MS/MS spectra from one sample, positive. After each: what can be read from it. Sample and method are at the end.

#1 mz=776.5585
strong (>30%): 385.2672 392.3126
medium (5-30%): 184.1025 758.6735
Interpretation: Ion formula probably C45H79NO7P+. Observed at 3383 s.

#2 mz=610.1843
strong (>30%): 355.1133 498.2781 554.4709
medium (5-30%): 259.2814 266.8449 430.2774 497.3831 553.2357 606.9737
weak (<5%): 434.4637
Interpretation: Likely siloxane background ion. This scan alone may not settle the call. Observed at 3432 s.

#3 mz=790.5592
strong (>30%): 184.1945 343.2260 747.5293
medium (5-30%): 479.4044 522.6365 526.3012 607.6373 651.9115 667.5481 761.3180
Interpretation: The ion is C42H81NO10P+. This scan alone may not settle the call. Observed at 3433 s.

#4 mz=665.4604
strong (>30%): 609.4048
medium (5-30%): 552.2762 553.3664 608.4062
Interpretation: Tentatively Tris(2,4-di-tert-butylphenyl)phosphate, CC(C)(C)c1ccc(OP(=O)(Oc2ccc(C(C)(C)C)cc2C(C)(C)C)Oc2ccc(C(C)(C)C)cc2C(C)(C)C)c(C(C)(C)C)c1 (C42H63O4P, [M+H]+). The selected precursor is its M+2 isotope peak. Observed at 3439 s.

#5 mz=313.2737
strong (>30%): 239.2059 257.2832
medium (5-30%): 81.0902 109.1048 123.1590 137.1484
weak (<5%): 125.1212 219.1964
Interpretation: The ion is C19H37O3+. This scan alone may not settle the call. Observed at 3445 s.

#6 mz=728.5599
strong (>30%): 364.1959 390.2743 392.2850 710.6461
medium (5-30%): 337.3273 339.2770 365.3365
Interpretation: Ion formula probably C41H79NO7P+. Class: Glycerophospholipids. Observed at 3456 s.

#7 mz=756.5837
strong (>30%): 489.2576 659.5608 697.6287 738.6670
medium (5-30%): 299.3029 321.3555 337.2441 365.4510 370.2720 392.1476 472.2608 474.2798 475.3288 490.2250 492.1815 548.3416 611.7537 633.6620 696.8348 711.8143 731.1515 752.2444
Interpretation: Ion formula probably C43H81NO7P+. The selected precursor is its M+2 isotope peak. Observed at 3488 s.

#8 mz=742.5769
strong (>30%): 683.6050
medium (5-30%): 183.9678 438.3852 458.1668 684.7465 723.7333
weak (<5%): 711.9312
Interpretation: The ion is C42H81NO7P+. This scan alone may not settle the call. Observed at 3489 s.

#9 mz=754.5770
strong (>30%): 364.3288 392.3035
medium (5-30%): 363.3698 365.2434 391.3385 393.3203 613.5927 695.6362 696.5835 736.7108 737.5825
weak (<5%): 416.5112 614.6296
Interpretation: The ion is C43H81NO7P+. This scan alone may not settle the call. Observed at 3491 s.

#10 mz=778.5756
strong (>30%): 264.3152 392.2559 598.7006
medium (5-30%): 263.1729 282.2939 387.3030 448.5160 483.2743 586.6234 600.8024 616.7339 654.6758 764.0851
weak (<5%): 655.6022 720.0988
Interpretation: The ion is C45H81NO7P+. This scan alone may not settle the call. Some main peaks are unassigned, so the spectrum may be mixed. Observed at 3498 s.

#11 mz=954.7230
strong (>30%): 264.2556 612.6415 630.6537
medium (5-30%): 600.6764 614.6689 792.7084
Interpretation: The ion is C54H100NO12+. This scan alone may not settle the call. Observed at 3499 s.

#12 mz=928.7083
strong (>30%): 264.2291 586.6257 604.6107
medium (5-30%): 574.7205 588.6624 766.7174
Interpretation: Ion formula probably C52H98NO12+. Observed at 3509 s.

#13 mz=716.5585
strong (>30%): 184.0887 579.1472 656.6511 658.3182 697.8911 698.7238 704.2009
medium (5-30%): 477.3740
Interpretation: The ion is C40H79NO7P+. This scan alone may not settle the call. Observed at 3511 s.

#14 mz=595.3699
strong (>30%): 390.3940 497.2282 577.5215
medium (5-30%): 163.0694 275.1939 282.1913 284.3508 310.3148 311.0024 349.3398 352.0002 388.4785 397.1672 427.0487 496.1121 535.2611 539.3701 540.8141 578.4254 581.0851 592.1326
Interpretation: The ion is C40H52O2P+. This scan alone may not settle the call. Observed at 3517 s.

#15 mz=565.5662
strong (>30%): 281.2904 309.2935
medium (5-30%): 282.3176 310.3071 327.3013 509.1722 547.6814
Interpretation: The ion is C36H73N2O2+. This scan alone may not settle the call. Some main peaks are unassigned, so the spectrum may be mixed. Observed at 3519 s.

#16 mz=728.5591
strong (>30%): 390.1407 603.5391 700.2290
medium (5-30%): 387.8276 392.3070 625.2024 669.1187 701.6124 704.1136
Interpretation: Ion formula probably C41H79NO7P+. Observed at 3524 s.

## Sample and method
Species: Homo sapiens
Acquired on: LTQ Orbitrap Velos
Preparation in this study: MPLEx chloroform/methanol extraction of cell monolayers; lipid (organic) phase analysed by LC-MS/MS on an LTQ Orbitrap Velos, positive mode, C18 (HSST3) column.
Strain: Calu-3
Material: cultured lung cells, lipid extract
Treatment: mock infection
Extract: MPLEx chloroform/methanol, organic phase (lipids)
Time: 0 h
Method: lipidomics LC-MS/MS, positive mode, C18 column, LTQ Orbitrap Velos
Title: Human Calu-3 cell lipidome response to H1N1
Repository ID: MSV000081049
